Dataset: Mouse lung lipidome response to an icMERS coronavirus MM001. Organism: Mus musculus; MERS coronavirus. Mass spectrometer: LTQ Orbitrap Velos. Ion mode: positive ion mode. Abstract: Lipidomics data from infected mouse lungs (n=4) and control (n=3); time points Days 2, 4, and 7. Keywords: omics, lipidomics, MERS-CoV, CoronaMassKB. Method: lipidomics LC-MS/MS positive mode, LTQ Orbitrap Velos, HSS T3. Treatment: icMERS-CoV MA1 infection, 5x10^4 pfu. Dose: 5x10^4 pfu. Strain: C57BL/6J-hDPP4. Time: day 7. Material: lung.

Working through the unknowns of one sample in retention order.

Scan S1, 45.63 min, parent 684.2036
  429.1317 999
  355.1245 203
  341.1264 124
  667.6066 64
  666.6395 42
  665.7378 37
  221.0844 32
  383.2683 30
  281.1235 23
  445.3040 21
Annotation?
Reads as siloxane background ion. This scan alone may not settle the call.

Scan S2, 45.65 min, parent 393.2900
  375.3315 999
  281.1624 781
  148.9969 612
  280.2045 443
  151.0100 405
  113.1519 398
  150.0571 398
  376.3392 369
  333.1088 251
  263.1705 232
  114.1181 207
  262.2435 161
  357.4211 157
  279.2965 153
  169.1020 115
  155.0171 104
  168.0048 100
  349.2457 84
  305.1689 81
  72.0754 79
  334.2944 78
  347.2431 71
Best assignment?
Low-mass fragments fit 169.1020 C13H13+. No confident formula. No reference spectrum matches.

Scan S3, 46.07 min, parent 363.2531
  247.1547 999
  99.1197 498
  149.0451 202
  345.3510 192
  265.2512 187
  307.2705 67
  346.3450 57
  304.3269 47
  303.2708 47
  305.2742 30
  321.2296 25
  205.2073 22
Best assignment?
Ion formula probably C22H35O4+. Much of the strong signal is not assigned to this ion.
